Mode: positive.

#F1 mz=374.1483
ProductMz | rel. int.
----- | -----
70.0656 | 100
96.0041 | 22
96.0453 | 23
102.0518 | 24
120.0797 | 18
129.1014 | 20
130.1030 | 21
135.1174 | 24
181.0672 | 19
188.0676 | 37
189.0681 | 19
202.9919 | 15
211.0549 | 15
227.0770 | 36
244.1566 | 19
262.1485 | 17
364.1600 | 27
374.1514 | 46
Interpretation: Unknown.

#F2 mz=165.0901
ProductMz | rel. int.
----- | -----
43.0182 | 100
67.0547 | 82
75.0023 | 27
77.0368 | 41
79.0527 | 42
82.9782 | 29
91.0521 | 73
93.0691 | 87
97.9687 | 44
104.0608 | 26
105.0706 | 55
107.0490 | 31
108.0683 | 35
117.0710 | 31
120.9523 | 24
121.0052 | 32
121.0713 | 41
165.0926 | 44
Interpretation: Low-mass fragments fit 107.0490 C7H7O+, 43.0182 C2H3O+.

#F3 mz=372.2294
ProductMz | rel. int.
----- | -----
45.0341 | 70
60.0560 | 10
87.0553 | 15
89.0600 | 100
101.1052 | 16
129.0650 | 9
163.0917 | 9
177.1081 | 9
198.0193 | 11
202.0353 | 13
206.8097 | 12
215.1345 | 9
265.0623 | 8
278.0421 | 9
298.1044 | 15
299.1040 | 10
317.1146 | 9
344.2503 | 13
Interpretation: Low-mass fragments fit 89.0600 C4H9O2+, 87.0553 C3H7N2O+. Possible markers: 89.0600 (polyethylene glycol unit).

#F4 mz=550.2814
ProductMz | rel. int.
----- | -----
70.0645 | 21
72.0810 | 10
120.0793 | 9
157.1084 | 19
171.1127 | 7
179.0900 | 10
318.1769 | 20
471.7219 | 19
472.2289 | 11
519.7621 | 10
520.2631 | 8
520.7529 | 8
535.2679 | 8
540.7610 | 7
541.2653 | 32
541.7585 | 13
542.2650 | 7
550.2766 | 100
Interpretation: Low-mass fragments fit 171.1127 C8H15N2O2+, 157.1084 C6H13N4O+, 72.0810 C4H10N+, 70.0645 C4H8N+. Possible markers: 70.0645 (proline immonium).

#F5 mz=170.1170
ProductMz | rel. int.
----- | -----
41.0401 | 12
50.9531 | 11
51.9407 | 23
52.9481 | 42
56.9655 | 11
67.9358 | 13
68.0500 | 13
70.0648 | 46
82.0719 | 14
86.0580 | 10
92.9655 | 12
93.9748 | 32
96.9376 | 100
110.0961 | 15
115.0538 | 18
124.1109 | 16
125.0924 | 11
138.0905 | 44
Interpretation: Neutral losses: CH4O to 138.0905, CH2O2 to 124.1109, C2H4O2 to 110.0961. Low-mass fragments fit 110.0961 C7H12N+, 70.0648 C4H8N+. Possible markers: 70.0648 (proline immonium).

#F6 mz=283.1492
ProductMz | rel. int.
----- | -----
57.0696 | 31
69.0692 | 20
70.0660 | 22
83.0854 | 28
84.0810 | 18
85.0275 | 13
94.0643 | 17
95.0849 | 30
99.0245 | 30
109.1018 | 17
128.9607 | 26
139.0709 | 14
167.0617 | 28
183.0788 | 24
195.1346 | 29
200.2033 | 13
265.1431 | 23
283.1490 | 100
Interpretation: Low-mass fragments fit 84.0810 C5H10N+, 83.0854 C6H11+, 57.0696 C4H9+. Possible markers: 84.0810 (lysine or pipecolate immonium).

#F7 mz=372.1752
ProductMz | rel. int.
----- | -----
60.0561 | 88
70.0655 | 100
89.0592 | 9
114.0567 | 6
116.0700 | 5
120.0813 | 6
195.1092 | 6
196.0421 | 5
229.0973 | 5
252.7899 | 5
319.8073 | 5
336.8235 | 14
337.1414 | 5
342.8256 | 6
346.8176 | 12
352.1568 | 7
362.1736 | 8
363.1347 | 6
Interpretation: Low-mass fragments fit 116.0700 C5H10NO2+, 89.0592 C4H9O2+, 70.0655 C4H8N+. Possible markers: 70.0655 (proline immonium).

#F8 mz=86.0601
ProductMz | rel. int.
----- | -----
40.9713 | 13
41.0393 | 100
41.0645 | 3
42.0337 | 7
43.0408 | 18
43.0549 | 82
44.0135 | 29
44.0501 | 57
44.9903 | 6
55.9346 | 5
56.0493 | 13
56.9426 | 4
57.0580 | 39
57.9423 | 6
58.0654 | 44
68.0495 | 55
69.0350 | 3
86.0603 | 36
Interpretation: Likely formula C4H7NO ([M+H]+, ion C4H8NO+).
Annotated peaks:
- 86.0603 C4H8NO+ (precursor)
- 68.0495 C4H6N+ loss of H2O
- 58.0654 C3H8N+ loss of CO
- 56.0493 C3H6N+ loss of CH2O
- 44.0501 C2H6N+ loss of C2H2O
- 44.0135 CH2NO+ loss of C3H6
- 43.0549 C3H7+ loss of HNCO
- 42.0337 C2H4N+ loss of C2H4O
- 41.0393 C3H5+ loss of CH3NO
Structure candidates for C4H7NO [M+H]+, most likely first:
- pyrrolidin-3-one, O=C1CCNC1 (10%)
- 2-methylazetidin-3-one, CC1NCC1=O (3%)
- not listed (87%)

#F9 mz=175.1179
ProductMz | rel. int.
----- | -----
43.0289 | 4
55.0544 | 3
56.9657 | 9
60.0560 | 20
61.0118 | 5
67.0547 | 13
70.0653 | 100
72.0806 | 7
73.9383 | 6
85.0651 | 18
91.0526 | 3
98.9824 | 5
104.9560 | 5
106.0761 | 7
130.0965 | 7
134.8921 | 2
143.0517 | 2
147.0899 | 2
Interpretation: Low-mass fragments fit 72.0806 C4H10N+, 70.0653 C4H8N+. Possible markers: 70.0653 (proline immonium).

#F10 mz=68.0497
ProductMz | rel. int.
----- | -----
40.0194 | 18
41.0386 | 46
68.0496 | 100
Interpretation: The ion is C4H6N+. This ion alone may not settle the call.
Annotated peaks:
- 68.0496 C4H6N+ (precursor)
- 41.0386 C3H5+ loss of HCN

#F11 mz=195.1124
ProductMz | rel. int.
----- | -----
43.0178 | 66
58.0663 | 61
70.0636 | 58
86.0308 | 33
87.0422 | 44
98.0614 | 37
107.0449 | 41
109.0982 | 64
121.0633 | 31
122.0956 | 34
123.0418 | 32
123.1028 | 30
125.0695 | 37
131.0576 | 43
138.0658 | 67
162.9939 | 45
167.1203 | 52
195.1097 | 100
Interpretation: Possibly a dimer of the ion at 98.0614. Low-mass fragments fit 138.0658 C6H8N3O+, 43.0178 C2H3O+.

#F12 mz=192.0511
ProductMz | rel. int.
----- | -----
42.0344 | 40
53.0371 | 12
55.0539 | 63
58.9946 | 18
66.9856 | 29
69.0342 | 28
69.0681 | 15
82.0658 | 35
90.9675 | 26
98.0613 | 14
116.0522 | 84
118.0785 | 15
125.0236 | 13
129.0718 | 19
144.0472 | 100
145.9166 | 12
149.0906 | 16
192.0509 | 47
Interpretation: Likely formula C7H13NOS2 ([M+H]+, ion C7H14NOS2+).
Annotated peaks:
- 192.0509 C7H14NOS2+ (precursor)
- 144.0472 C6H10NOS+ loss of CH4S
- 116.0522 C5H10NS+ loss of C2H4OS
- 90.9675 C2H3S2+ loss of C5H11NO
- 82.0658 C5H8N+ loss of C2H6OS2
- 69.0342 C4H5O+ loss of C3H9NS2
- 58.9946 C2H3S+ loss of C5H11NOS
- 55.0539 C4H7+ loss of C3H7NOS2
- 42.0344 C2H4N+ loss of C5H10OS2

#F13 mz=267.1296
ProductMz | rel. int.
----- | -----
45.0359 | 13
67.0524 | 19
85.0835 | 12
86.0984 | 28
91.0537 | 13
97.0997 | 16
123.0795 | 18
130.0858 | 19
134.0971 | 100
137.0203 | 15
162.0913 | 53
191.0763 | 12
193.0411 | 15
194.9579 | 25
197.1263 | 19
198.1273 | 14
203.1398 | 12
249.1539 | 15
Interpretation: Low-mass fragments fit 130.0858 C6H12NO2+.

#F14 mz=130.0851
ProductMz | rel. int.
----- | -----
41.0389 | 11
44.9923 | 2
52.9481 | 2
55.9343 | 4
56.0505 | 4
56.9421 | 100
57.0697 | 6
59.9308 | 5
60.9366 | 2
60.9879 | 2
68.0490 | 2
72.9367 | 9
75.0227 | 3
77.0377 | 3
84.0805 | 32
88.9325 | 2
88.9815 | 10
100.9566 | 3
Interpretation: Neutral losses: CH2O2 to 84.0805. Low-mass fragments fit 84.0805 C5H10N+, 57.0697 C4H9+, 41.0389 C3H5+. Possible markers: 84.0805 (lysine or pipecolate immonium).

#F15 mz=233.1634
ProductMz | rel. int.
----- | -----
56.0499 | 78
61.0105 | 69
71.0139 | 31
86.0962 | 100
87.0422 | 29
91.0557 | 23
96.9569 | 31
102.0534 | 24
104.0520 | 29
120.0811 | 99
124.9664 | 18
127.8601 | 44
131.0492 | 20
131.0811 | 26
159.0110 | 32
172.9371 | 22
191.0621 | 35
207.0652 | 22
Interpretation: Low-mass fragments fit 86.0962 C5H12N+, 56.0499 C3H6N+. Possible markers: 86.0962 (leucine or isoleucine immonium).

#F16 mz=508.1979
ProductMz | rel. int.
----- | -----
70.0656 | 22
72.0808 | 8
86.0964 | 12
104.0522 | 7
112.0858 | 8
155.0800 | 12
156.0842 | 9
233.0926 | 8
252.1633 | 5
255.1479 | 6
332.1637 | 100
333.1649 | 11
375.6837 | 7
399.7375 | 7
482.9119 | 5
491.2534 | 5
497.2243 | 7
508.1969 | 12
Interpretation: Low-mass fragments fit 86.0964 C5H12N+, 72.0808 C4H10N+.

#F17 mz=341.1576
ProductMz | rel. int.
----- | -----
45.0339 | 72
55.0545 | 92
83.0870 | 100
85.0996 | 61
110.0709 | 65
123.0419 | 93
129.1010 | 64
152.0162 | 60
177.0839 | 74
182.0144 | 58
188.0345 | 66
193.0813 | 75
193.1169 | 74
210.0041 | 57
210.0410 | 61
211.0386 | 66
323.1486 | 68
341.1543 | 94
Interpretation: Low-mass fragments fit 110.0709 C5H8N3+, 55.0545 C4H7+. Possible markers: 110.0709 (histidine immonium).

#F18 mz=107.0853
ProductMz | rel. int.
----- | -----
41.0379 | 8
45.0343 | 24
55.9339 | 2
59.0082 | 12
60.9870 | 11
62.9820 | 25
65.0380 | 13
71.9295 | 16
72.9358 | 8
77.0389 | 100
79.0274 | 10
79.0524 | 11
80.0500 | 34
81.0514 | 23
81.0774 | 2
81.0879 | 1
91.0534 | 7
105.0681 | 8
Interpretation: Tentative composition C8H11+. Some main peaks are unassigned, so the spectrum may be mixed.

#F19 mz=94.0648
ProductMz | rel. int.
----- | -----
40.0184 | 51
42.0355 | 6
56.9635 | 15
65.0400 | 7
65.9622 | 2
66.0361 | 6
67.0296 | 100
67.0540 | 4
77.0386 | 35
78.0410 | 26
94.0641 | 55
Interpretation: The ion is C6H8N+.

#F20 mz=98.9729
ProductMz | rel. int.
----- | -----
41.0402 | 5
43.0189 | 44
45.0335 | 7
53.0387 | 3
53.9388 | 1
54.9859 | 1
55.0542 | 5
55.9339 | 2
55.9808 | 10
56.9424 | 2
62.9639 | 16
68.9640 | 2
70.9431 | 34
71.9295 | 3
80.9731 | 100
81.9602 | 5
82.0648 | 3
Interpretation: Likely inorganic or metal-containing ion.

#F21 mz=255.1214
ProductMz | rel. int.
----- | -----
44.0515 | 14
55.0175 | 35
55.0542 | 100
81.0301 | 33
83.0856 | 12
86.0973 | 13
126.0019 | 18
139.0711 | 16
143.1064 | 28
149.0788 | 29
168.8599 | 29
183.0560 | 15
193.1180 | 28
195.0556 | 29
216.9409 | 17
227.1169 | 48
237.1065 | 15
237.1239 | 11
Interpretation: Low-mass fragments fit 143.1064 C8H15O2+, 83.0856 C6H11+, 55.0542 C4H7+, 55.0175 C3H3O+.

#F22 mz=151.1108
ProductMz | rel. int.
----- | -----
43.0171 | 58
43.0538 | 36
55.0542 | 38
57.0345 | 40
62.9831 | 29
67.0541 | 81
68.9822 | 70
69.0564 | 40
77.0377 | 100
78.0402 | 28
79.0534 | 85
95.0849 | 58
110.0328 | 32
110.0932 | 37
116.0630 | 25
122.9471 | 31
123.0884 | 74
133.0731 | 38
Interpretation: Low-mass fragments fit 95.0849 C7H11+, 67.0541 C5H7+, 55.0542 C4H7+, 43.0538 C3H7+.

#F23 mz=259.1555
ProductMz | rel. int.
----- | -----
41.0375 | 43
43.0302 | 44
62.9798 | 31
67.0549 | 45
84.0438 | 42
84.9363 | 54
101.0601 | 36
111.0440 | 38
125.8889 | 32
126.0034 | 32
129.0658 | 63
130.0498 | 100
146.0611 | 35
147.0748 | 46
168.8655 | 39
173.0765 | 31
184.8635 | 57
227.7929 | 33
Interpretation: Low-mass fragments fit 111.0440 C6H7O2+, 84.0438 C4H6NO+. Possible markers: 84.0438 (glutamate or glutamine fragment).

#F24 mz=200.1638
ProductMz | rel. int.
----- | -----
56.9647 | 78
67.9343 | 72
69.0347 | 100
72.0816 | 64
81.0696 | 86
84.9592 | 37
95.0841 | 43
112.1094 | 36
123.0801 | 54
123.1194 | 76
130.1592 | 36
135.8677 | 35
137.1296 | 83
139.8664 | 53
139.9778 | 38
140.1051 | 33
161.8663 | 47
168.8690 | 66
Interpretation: Low-mass fragments fit 130.1592 C8H20N+, 81.0696 C6H9+.

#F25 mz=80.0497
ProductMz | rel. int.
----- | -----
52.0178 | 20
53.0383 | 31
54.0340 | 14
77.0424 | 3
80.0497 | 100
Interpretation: Likely formula C5H5N ([M+H]+, ion C5H6N+).
Annotated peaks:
- 80.0497 C5H6N+ (precursor)
- 54.0340 C3H4N+ loss of C2H2
- 53.0383 C4H5+ loss of HCN
- 52.0178 C3H2N+ loss of C2H4
Structure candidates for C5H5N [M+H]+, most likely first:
- Pyridine, c1ccncc1 (34%)
- not listed (66%)

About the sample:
Species: Homo sapiens
Acquired on: 6545 Q-TOF LC/MS
Dataset: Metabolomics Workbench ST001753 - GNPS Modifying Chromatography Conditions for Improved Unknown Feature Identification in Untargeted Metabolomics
Tags: GNPS
Repository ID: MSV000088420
